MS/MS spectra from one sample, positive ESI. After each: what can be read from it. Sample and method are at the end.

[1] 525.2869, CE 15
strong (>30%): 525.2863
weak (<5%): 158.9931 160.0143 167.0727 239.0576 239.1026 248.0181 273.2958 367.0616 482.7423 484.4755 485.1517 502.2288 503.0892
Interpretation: Ion formula probably C22H46NaO12+. This ion alone may not settle the call. Retention 156 s.

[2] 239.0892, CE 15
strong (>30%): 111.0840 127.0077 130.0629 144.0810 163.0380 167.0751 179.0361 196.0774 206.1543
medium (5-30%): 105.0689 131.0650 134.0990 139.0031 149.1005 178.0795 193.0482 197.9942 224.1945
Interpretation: Mass differences fit C2H6O to 193.0482. Small ions: 144.0810 C10H10N+. Retention 156 s.

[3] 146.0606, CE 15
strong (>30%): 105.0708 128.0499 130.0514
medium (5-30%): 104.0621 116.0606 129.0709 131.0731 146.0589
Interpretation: Ion formula C9H8NO+; adduct and structure open. This scan alone may not settle the call. Some main peaks are unassigned, so the spectrum may be mixed. Retention 157 s.

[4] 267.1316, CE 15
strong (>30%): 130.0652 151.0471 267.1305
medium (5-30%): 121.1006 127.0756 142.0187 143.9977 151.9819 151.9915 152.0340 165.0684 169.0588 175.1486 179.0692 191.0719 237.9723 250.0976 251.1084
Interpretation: Ion formula probably C11H20N2NaO4+. This scan alone may not settle the call. Retention 158 s.

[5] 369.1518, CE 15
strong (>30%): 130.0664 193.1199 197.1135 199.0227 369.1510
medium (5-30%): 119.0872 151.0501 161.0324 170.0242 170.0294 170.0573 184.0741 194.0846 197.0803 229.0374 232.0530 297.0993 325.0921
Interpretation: Ion formula probably C16H26NaO8+. This scan alone may not settle the call. Retention 159 s.

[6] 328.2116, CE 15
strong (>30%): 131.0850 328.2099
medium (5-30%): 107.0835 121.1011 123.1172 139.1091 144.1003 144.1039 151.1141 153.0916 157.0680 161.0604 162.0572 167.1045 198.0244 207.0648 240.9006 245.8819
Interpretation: Ion formula probably C17H30NO5+. The call may need more than this one scan. Retention 159 s.

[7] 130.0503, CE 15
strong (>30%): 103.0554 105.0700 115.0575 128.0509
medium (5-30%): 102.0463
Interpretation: Ion formula probably C5H8NO3+. Retention 160 s.

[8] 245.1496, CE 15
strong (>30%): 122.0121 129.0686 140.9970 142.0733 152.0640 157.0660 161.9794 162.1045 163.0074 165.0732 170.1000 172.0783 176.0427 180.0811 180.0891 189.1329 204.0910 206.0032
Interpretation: Ion formula probably C11H21N2O4+. This ion alone may not settle the call. Some main peaks are unassigned, so the spectrum may be mixed. Retention 161 s.

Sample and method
MS platform: Waters SYNAPT G2-S
